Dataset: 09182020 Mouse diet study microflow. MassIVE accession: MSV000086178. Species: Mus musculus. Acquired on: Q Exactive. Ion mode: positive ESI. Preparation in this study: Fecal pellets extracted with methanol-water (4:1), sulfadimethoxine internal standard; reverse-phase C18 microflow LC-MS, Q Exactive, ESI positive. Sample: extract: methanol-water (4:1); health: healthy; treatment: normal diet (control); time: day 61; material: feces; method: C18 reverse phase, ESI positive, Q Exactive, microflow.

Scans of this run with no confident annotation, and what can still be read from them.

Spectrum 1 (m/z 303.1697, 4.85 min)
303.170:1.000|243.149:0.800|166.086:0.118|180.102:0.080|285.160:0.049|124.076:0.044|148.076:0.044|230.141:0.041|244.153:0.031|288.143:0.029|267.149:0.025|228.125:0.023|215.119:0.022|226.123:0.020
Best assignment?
[M+H]+ of C17H22N2O3; a weak lead is CCC1=C(C)C(=O)NC1=Cc1[nH]c(C)c(CCC(=O)O)c1C or something close to it. Likely class: Tetrapyrroles and derivatives. Confidence 0.52.
Possible structures for C17H22N2O3 [M+H]+ (probability): 29% CCC1=C(C)C(=O)NC1=Cc1[nH]c(C)c(CCC(=O)O)c1C | 5% CCC1=C(CC)C(=Cc2[nH]cc(CCC(=O)O)c2C)NC1=O | 4% CCC1=C(C)C(=O)NC1=Cc1cc(C)c(CCCC(=O)O)[nH]1 | 62% other
Peak formulas, by exact mass: m/z 303.170 C17H23N2O3+ (precursor) | m/z 285.160 C17H21N2O2+ (H2O lost) | m/z 243.149 C15H19N2O+ (C2H4O2 lost) | m/z 180.102 C10H14NO2+ (C7H9NO lost) | m/z 166.086 C9H12NO2+ (C8H11NO lost) | m/z 148.076 C9H10NO+ (C8H13NO2 lost) | m/z 124.076 C7H10NO+ (C10H13NO2 lost)

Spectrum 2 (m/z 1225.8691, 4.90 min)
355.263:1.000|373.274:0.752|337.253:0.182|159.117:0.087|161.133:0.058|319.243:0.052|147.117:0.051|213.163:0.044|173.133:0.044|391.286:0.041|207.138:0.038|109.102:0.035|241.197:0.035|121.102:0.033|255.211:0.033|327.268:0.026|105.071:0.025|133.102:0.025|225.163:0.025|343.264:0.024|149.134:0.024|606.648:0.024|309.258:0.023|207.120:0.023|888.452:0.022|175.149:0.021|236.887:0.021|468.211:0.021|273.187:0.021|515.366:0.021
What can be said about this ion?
By mass alone: 161.133 C12H17+, 159.117 C12H15+, 147.117 C11H15+. Formula: undetermined. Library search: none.

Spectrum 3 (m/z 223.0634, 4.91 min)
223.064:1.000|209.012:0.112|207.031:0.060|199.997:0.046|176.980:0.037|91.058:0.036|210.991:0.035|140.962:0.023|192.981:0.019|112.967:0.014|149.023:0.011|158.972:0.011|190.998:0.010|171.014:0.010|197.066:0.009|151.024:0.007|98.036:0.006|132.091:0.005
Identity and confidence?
Probably not a sample metabolite as such: chromium adduct ion, CrC7H18NO2Na+. Confidence 0.59.

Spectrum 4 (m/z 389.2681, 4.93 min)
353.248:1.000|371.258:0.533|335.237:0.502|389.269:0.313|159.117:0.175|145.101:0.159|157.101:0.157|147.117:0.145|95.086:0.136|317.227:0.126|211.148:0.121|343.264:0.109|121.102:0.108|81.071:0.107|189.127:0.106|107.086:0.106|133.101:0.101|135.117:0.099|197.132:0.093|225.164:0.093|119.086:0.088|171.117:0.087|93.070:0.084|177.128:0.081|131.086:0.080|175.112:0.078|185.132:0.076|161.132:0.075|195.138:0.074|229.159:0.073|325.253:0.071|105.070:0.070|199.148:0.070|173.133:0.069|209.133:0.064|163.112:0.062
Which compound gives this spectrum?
Likely CC(CCC(=O)O)C1CCC2C3C(O)C(O)C4CC(O)CCC4(C)C3CC(O)C12C or a close isomer (C24H40O6, [M+H-2H2O]+). Likely class: Steroids and steroid derivatives. Confidence 0.83.
Possible structures (probability): 11% 3beta,7alpha,12alpha-Trihydroxychol-5-en-24-oic Acid, CC(CCC(=O)O)C1CCC2C3C(O)C=C4CC(O)CCC4(C)C3CC(O)C12C as [M+H-H2O]+ | 5% CC(CCC(=O)O)C1CCC2C3C(O)C(O)C4CC(O)CCC4(C)C3CC(O)C12C as [M+H-2H2O]+ | 4% CC(CCC(=O)O)C1CCC2C3C(=O)C(O)C4CC(O)CCC4(C)C3CCC12C as [M+H-H2O]+ | 80% other
Peak formulas, by exact mass: m/z 389.269 C24H37O4+ (precursor) | m/z 371.258 C24H35O3+ (H2O lost) | m/z 353.248 C24H33O2+ (2 H2O lost) | m/z 343.264 C23H35O2+ (CH2O2 lost) | m/z 335.237 C24H31O+ (3 H2O lost) | m/z 325.253 C23H33O+ (CH2O2 + H2O lost) | m/z 317.227 C24H29+ (H8O4 lost) | m/z 229.159 C16H21O+ (C8H16O3 lost) | m/z 225.164 C17H21+ (C7H16O4 lost) | m/z 211.148 C16H19+ (C8H18O4 lost) | m/z 209.133 C16H17+ (C8H20O4 lost) | m/z 199.148 C15H19+ (C9H18O4 lost) | m/z 197.132 C15H17+ (C9H20O4 lost) | m/z 195.138 C12H19O2+ (C12H18O2 lost) | m/z 189.127 C13H17O+ | m/z 185.132 C14H17+ | m/z 177.128 C12H17O+ | m/z 175.112 C12H15O+ | m/z 173.133 C13H17+ | m/z 171.117 C13H15+ | m/z 163.112 C11H15O+ | m/z 161.132 C12H17+ | m/z 159.117 C12H15+ | m/z 157.101 C12H13+ | m/z 147.117 C11H15+ | m/z 145.101 C11H13+ | m/z 135.117 C10H15+ | m/z 133.101 C10H13+ | m/z 131.086 C10H11+ | m/z 119.086 C9H11+ | m/z 107.086 C8H11+ | m/z 105.070 C8H9+ | m/z 95.086 C7H11+ | m/z 93.070 C7H9+ | m/z 81.071 C6H9+

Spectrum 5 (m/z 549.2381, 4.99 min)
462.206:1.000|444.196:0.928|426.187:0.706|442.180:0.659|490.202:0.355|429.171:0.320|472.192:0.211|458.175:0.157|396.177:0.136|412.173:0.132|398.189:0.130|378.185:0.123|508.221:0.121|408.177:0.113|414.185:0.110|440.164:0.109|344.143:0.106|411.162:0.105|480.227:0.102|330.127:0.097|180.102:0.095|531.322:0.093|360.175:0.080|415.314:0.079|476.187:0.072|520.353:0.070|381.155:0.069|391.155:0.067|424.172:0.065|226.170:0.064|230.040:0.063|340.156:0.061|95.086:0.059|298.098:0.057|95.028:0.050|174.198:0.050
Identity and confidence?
Precursor loses C3H9NO2 to 458.175. By mass alone: 95.086 C7H11+. Formula: undetermined. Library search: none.

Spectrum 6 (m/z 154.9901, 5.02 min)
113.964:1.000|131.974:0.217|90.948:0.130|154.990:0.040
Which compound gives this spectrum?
Probably not a sample metabolite as such: iron adduct ion, FeC4H7N2O+. Confidence 0.86.

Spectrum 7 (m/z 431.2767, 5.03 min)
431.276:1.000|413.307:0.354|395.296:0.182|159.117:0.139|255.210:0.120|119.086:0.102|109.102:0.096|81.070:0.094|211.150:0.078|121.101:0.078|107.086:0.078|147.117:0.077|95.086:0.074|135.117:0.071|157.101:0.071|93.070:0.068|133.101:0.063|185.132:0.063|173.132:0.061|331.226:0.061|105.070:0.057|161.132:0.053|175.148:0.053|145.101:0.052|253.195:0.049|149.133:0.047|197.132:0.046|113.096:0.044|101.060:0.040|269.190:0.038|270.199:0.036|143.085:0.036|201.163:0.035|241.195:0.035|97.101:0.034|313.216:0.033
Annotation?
Tentative composition C24H40NaO5+. Likely class: Steroids and steroid derivatives. Confidence 0.89.
Peak formulas, by exact mass: m/z 431.276 C24H40NaO5+ (precursor) | m/z 331.226 C21H31O3+ (C3H9NaO2 lost) | m/z 313.216 C21H29O2+ (C3H11NaO3 lost) | m/z 241.195 C18H25+ (C6H15NaO5 lost) | m/z 197.132 C15H17+ | m/z 185.132 C14H17+ | m/z 175.148 C13H19+ | m/z 173.132 C13H17+ | m/z 161.132 C12H17+ | m/z 159.117 C12H15+ | m/z 157.101 C12H13+ | m/z 149.133 C11H17+ | m/z 147.117 C11H15+ | m/z 145.101 C11H13+ | m/z 143.085 C11H11+ | m/z 135.117 C10H15+ | m/z 133.101 C10H13+ | m/z 119.086 C9H11+ | m/z 113.096 C7H13O+ | m/z 109.102 C8H13+ | m/z 107.086 C8H11+ | m/z 105.070 C8H9+ | m/z 101.060 C5H9O2+ | m/z 97.101 C7H13+ | m/z 95.086 C7H11+ | m/z 93.070 C7H9+ | m/z 81.070 C6H9+

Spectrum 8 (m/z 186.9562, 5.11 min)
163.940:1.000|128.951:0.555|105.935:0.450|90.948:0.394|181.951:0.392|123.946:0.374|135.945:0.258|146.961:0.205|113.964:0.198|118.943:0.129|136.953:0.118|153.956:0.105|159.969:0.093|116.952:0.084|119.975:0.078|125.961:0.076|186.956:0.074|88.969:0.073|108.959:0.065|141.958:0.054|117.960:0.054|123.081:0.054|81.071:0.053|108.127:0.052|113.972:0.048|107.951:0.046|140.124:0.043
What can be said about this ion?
Likely inorganic or metal-containing ion. Confidence 0.80.

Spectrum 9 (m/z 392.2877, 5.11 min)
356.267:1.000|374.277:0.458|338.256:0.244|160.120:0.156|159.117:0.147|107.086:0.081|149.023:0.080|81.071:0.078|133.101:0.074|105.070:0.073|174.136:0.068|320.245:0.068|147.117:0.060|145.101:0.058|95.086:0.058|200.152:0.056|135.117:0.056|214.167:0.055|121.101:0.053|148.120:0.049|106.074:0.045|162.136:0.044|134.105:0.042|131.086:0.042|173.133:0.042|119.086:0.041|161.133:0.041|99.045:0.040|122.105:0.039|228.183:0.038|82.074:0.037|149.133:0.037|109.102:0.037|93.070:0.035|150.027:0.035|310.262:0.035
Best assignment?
The ion is C24H39O4+. What was isolated is the M+1 isotope of that ion.

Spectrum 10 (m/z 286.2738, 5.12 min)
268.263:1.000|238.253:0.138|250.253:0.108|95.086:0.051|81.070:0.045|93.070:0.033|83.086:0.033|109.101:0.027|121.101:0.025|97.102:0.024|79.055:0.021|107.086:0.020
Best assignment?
C17H36NO2+; most likely C17H35NO2 as [M+H]+. No structure assigned. Likely class: Organooxygen compounds. Confidence 1.00.
Peak formulas, by exact mass: m/z 268.263 C17H34NO+ (H2O lost) | m/z 250.253 C17H32N+ (2 H2O lost) | m/z 238.253 C16H32N+ (CH4O2 lost) | m/z 95.086 C7H11+ (C10H25NO2 lost) | m/z 81.070 C6H9+

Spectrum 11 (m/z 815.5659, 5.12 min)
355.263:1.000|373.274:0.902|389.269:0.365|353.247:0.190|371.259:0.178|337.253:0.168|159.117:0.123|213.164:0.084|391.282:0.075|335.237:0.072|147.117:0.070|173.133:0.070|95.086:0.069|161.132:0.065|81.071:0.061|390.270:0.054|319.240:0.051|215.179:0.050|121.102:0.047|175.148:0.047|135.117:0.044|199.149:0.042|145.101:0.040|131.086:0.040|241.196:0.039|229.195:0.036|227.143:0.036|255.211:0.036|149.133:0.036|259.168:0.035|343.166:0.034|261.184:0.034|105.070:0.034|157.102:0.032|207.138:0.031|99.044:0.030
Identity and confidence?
By mass alone: 173.133 C13H17+, 161.132 C12H17+, 159.117 C12H15+, 147.117 C11H15+, 95.086 C7H11+. Formula: undetermined. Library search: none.

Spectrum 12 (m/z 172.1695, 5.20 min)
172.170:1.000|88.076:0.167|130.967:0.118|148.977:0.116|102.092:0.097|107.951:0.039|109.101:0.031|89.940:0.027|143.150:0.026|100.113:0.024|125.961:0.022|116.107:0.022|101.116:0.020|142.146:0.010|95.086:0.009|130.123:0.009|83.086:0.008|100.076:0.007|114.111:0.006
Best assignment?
C10H22NO+; most likely C10H21NO as [M+H]+. No structure assigned.

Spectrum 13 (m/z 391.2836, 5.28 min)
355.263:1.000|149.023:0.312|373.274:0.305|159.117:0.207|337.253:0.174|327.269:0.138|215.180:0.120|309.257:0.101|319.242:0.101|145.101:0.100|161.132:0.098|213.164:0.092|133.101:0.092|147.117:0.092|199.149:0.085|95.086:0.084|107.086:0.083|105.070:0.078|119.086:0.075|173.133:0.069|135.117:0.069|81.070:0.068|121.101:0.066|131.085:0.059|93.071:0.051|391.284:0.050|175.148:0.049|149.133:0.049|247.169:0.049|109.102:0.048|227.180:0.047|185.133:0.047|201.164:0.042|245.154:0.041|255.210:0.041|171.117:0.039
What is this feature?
Likely 12-Ketolithocholic acid, CC(CCC(=O)O)C1CCC2C3CCC4CC(O)CCC4(C)C3CC(=O)C12C or a close isomer (C24H38O4, [M+H]+). Likely class: Steroids and steroid derivatives. Confidence 0.74.
Possible structures for C24H38O4 [M+H]+ (probability): 28% 12-Ketolithocholic acid, CC(CCC(=O)O)C1CCC2C3CCC4CC(O)CCC4(C)C3CC(=O)C12C | 12% 3beta-Hydroxy-11-oxo-5beta-cholan-24-oic Acid, CC(CCC(=O)O)C1CCC2C3CCC4CC(O)CCC4(C)C3C(=O)CC12C | 6% 3alpha,7beta-Dihydroxy-5beta-chol-22-en-24-oic Acid, CC(C=CC(=O)O)C1CCC2C3C(O)CC4CC(O)CCC4(C)C3CCC12C | 5% 7beta-Hydroxy-12-oxo-5beta-cholan-24-oic Acid, CC(CCC(=O)O)C1CCC2C3C(O)CC4CCCCC4(C)C3CC(=O)C12C | 49% other
Peak formulas, by exact mass: m/z 391.284 C24H39O4+ (precursor) | m/z 373.274 C24H37O3+ (H2O lost) | m/z 355.263 C24H35O2+ (2 H2O lost) | m/z 337.253 C24H33O+ (3 H2O lost) | m/z 327.269 C23H35O+ (CH2O2 + H2O lost) | m/z 319.242 C24H31+ (H8O4 lost) | m/z 309.257 C23H33+ (CH6O4 lost) | m/z 255.210 C19H27+ (C5H12O4 lost) | m/z 247.169 C16H23O2+ (C8H16O2 lost) | m/z 245.154 C16H21O2+ (C8H18O2 lost) | m/z 227.180 C17H23+ (C7H16O4 lost) | m/z 215.180 C16H23+ (C8H16O4 lost) | m/z 213.164 C16H21+ (C8H18O4 lost) | m/z 201.164 C15H21+ (C9H18O4 lost) | m/z 199.149 C15H19+ (C9H20O4 lost) | m/z 185.133 C14H17+ | m/z 175.148 C13H19+ | m/z 173.133 C13H17+ | m/z 161.132 C12H17+ | m/z 159.117 C12H15+ | m/z 149.133 C11H17+ | m/z 149.023 C8H5O3+ | m/z 147.117 C11H15+ | m/z 145.101 C11H13+ | m/z 135.117 C10H15+ | m/z 133.101 C10H13+ | m/z 131.085 C10H11+ | m/z 119.086 C9H11+ | m/z 109.102 C8H13+ | m/z 107.086 C8H11+ | m/z 105.070 C8H9+ | m/z 95.086 C7H11+ | m/z 93.071 C7H9+ | m/z 81.070 C6H9+

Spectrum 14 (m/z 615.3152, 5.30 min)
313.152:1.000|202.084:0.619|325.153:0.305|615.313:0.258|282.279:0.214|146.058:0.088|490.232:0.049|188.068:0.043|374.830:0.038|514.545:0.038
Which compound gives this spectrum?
Likely Urobilinogen, CCC1=C(C)C(Cc2[nH]c(Cc3[nH]c(CC4NC(=O)C(C)=C4CC)c(C)c3CCC(=O)O)c(CCC(=O)O)c2C)NC1=O (C33H44N4O6, [M+Na]+). Likely class: Tetrapyrroles and derivatives. Confidence 0.73.
Possible structures for C33H44N4O6 [M+Na]+ (probability): 73% Urobilinogen, CCC1=C(C)C(Cc2[nH]c(Cc3[nH]c(CC4NC(=O)C(C)=C4CC)c(C)c3CCC(=O)O)c(CCC(=O)O)c2C)NC1=O | 8% CCC1=C(C)C(Cc2[nH]c(Cc3[nH]c(CC4NC(=O)C(CC)=C4C)c(C)c3CCC(=O)O)c(CCC(=O)O)c2C)NC1=O | 19% other
Peak formulas, by exact mass: m/z 615.313 C33H44N4NaO6+ (precursor) | m/z 490.232 C26H33N3NaO5+ (C7H11NO lost) | m/z 325.153 C17H22N2NaO3+ | m/z 282.279 C18H36NO+ | m/z 202.084 C10H13NNaO2+ | m/z 146.058 C7H9NNaO+

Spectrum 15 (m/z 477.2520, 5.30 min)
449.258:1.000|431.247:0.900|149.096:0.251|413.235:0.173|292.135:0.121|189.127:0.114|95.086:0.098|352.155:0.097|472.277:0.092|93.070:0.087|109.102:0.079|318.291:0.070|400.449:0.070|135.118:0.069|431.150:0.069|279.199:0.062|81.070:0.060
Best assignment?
Precursor loses CO to 449.258, CH2O2 to 431.247, CH2O2 + H2O to 413.235. By mass alone: 149.096 C10H13O+, 109.102 C8H13+, 95.086 C7H11+, 93.070 C7H9+, 81.070 C6H9+. Candidate ion formulas, none certain: C23H41O8S+, score 0.16. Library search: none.

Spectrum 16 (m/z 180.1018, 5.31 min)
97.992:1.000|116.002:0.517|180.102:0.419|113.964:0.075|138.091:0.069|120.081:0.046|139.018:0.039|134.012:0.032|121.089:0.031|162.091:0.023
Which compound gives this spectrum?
Tentative composition C10H14NO2+. Some main peaks are unassigned, so the spectrum may be mixed.
